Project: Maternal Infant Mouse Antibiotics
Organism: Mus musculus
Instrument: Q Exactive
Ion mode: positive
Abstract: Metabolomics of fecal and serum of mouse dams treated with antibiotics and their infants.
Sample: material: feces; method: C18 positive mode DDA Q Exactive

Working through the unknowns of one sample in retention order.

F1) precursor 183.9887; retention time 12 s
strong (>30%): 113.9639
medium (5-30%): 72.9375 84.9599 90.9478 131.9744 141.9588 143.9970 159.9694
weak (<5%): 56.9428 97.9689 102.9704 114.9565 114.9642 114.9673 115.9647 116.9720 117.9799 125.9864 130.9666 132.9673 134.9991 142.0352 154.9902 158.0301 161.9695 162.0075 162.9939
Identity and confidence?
Likely inorganic or metal-containing ion.

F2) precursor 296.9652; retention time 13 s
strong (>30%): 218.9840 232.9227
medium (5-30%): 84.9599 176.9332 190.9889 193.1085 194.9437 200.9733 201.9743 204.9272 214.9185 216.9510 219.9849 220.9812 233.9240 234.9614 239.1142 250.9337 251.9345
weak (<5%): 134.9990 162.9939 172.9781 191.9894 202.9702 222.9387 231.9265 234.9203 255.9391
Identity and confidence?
Likely inorganic or metal-containing ion.

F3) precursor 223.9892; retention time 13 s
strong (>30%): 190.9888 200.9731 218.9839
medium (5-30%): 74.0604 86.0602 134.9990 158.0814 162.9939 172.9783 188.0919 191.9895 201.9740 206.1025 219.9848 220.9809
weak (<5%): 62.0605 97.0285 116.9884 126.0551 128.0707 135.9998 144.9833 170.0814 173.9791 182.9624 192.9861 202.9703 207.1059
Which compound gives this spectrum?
Likely metal adduct ion.

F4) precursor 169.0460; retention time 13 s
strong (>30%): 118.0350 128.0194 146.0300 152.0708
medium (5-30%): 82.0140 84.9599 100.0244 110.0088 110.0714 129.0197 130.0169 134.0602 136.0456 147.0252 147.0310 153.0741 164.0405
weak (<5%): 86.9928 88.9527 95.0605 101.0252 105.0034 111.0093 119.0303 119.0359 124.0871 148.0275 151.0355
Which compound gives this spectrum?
Reads as magnesium adduct ion (MgC5H9N2O3+). This scan alone may not settle the call.

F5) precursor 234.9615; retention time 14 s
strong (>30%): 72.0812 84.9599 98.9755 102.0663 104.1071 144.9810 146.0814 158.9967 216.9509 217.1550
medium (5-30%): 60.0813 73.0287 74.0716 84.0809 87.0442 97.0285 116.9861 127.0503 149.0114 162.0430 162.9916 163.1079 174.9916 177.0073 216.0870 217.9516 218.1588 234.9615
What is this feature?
Likely inorganic or metal-containing ion. This scan alone may not settle the call.

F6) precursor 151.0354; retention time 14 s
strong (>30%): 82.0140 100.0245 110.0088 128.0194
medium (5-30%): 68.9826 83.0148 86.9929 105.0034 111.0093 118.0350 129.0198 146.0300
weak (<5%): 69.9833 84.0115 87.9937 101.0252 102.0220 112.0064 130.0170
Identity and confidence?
Reads as magnesium adduct ion (MgC5H7N2O2+).

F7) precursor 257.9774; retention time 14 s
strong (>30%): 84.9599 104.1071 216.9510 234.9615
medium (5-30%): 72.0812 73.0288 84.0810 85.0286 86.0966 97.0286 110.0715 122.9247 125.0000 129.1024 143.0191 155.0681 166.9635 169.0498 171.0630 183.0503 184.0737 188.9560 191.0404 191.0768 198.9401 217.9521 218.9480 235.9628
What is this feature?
Likely inorganic or metal-containing ion. This scan alone may not settle the call.

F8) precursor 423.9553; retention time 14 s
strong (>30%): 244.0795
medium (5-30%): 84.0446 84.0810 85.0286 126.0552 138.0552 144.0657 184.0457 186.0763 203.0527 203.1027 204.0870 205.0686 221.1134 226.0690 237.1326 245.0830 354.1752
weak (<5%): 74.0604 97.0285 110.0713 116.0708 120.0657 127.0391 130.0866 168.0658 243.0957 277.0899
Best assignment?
Small ions: 144.0657 C6H10NO3+, 138.0552 C7H8NO2+, 126.0552 C6H8NO2+, 85.0286 C4H5O2+, 84.0810 C5H10N+, 84.0446 C4H6NO+. Formula: undetermined. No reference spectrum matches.

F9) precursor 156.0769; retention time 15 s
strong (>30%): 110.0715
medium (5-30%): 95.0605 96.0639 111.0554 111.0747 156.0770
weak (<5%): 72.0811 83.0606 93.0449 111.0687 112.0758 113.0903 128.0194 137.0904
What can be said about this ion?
[M+H]+ of C6H9N3O2, probably histidine, NC(Cc1c[nH]cn1)C(=O)O. Class: Carboxylic acids and derivatives.
Structure candidates for C6H9N3O2 [M+H]+, most likely first: histidine, NC(Cc1c[nH]cn1)C(=O)O (88%); other (12%)
Peaks: 156.0770 C6H10N3O2+ precursor; 111.0554 C5H7N2O+ loss of CH3NO; 110.0715 C5H8N3+ histidine immonium; 95.0605 C5H7N2+ loss of CH3NO2

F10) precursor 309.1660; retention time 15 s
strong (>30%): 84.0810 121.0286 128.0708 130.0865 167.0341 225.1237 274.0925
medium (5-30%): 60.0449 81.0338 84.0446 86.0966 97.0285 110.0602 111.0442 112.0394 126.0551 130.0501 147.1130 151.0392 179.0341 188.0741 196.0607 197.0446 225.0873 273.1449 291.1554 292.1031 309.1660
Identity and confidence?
Likely formula C12H24N2O7 ([M+H]+, ion C12H25N2O7+).
Structure candidates for C12H24N2O7 [M+H]+, most likely first: fructosyl-lysine, NC(CCCCNCC(=O)C(O)C(O)C(O)CO)C(=O)O (28%); NCCCCC(NCC(=O)C(O)C(O)C(O)CO)C(=O)O (4%); NC(CCCCNC1OC(CO)C(O)C(O)C1O)C(=O)O (4%); NCCCCC(NCC1(O)OC(CO)C(O)C1O)C(=O)O (3%); other (61%)
Peaks: 309.1660 C12H25N2O7+ precursor; 291.1554 C12H23N2O6+ loss of H2O; 273.1449 C12H21N2O5+ loss of 2 H2O; 225.1237 C11H17N2O3+ loss of CH8O4; 225.0873 C10H13N2O4+ loss of C2H12O3; 196.0607 C9H10NO4+; 167.0341 C8H7O4+; 151.0392 C8H7O3+; 147.1130 C6H15N2O2+; 130.0865 C6H12NO2+; 130.0501 C5H8NO3+; 128.0708 C6H10NO2+; 126.0551 C6H8NO2+; 121.0286 C7H5O2+; 112.0394 C5H6NO2+; 111.0442 C6H7O2+; 110.0602 C6H8NO+; 97.0285 C5H5O2+; 86.0966 C5H12N+; 84.0810 C5H10N+; 84.0446 C4H6NO+; 81.0338 C5H5O+; 60.0449 C2H6NO+

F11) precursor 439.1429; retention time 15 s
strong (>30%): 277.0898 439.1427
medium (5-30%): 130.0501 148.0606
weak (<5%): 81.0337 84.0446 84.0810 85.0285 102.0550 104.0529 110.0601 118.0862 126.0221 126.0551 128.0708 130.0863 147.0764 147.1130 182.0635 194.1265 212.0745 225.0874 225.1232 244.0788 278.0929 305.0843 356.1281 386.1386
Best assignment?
Ion formula probably C15H28NaO13+.
Peaks: 439.1427 C15H28NaO13+ precursor; 277.0898 C9H18NaO8+; 81.0337 C5H5O+

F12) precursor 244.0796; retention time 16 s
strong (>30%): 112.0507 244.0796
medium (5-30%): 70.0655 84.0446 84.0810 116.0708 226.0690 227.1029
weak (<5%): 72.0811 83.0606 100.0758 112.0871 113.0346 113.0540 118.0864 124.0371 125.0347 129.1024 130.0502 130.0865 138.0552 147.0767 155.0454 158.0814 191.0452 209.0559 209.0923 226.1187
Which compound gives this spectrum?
Likely formula C8H15NO6 ([M+Na]+, ion C8H15NNaO6+).

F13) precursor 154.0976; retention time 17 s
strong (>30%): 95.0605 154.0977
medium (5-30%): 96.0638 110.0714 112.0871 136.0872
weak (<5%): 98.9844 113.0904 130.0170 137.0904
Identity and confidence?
[M+H]+ of C7H11N3O, probably N-Acetylhistamine, CC(=O)NCCc1c[nH]cn1.
Structure candidates for C7H11N3O [M+H]+, most likely first: N-Acetylhistamine, CC(=O)NCCc1c[nH]cn1 (87%); other (13%)
Peaks: 154.0977 C7H12N3O+ precursor; 136.0872 C7H10N3+ loss of H2O; 112.0871 C5H10N3+ loss of C2H2O; 110.0714 C5H8N3+ loss of C2H4O; 95.0605 C5H7N2+ (*CCc1c[nH]cn1)

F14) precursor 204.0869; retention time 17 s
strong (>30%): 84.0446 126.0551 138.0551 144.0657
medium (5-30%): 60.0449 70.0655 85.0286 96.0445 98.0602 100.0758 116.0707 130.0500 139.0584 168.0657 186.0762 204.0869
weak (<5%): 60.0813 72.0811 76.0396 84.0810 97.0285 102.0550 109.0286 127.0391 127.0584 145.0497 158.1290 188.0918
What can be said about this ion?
[M+H-H2O]+ of C8H15NO6; probably N-acetylglucosamine, CC(=O)NC1C(O)OC(CO)C(O)C1O or a near isomer. Class: Organooxygen compounds.
Structure candidates for C8H15NO6 [M+H-H2O]+, most likely first: N-acetylglucosamine, CC(=O)NC1C(O)OC(CO)C(O)C1O (43%); N-Acetyl-D-Mannosamine, CC(=O)NC(C=O)C(O)C(O)C(O)CO (5%); CC(=O)NC1C(O)C(O)OC(CO)C1O (4%); other (48%)
Peaks: 204.0869 C8H14NO5+ precursor; 186.0762 C8H12NO4+ loss of H2O; 168.0657 C8H10NO3+ loss of 2 H2O; 144.0657 C6H10NO3+ loss of C2H4O2; 138.0551 C7H8NO2+ loss of CH6O3; 130.0500 C5H8NO3+ loss of C3H6O2; 126.0551 C6H8NO2+ loss of C2H6O3; 116.0707 C5H10NO2+ loss of C3H4O3; 109.0286 C6H5O2+ loss of C2H9NO3; 100.0758 C5H10NO+; 98.0602 C5H8NO+; 97.0285 C5H5O2+; 96.0445 C5H6NO+; 85.0286 C4H5O2+; 84.0446 C4H6NO+; 72.0811 C4H10N+; 70.0655 C4H8N+; 60.0449 C2H6NO+

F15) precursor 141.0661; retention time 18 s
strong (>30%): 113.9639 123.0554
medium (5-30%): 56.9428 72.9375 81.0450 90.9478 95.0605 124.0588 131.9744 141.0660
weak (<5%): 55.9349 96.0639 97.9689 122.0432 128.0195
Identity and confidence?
Ion formula probably C6H9N2O2+.
Structure candidates for C6H8N2O2 [M+H]+, most likely first: imidazole propionate, O=C(O)CCc1c[nH]cn1 (33%); other (67%)
Peaks: 141.0660 C6H9N2O2+ precursor; 123.0554 C6H7N2O+ loss of H2O; 95.0605 C5H7N2+ loss of CH2O2; 81.0450 C4H5N2+ loss of C2H4O2

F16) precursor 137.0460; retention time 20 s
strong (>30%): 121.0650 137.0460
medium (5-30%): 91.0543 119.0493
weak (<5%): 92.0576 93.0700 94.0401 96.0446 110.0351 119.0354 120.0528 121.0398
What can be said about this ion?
Ion formula C5H5N4O+; adduct and structure open. May be an in-source fragment.

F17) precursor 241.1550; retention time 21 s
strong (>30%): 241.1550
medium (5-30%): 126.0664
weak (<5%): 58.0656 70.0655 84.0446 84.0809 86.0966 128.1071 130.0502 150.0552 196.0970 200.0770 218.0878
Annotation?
Ion formula probably C12H21N2O3+. This scan alone may not settle the call.

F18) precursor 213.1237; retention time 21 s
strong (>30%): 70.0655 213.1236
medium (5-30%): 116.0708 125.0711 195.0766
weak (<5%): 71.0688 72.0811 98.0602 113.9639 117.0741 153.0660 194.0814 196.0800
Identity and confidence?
[M+H]+ of C10H16N2O3; probably Pro-Pro, O=C(O)C1CCCN1C(=O)C1CCCN1 or a near isomer.
Structure candidates for C10H16N2O3 [M+H]+, most likely first: Pro-Pro, O=C(O)C1CCCN1C(=O)C1CCCN1 (73%); other (27%)
Peaks: 213.1236 C10H17N2O3+ precursor; 125.0711 C6H9N2O+ loss of C4H8O2; 116.0708 C5H10NO2+ loss of C5H7NO; 70.0655 C4H8N+

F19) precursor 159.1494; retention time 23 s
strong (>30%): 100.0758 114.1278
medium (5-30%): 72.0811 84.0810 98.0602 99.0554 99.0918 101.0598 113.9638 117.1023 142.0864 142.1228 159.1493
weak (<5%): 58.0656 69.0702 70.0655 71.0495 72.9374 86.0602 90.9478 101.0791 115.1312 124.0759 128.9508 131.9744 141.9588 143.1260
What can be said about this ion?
Likely formula C8H18N2O ([M+H]+, ion C8H19N2O+).
Peaks: 159.1493 C8H19N2O+ precursor; 142.1228 C8H16NO+ loss of NH3; 117.1023 C5H13N2O+ loss of C3H6; 114.1278 C7H16N+ loss of CH3NO; 100.0758 C5H10NO+ loss of C3H9N; 99.0918 C5H11N2+ loss of C3H8O; 84.0810 C5H10N+ loss of C3H9NO; 72.0811 C4H10N+ loss of C4H9NO
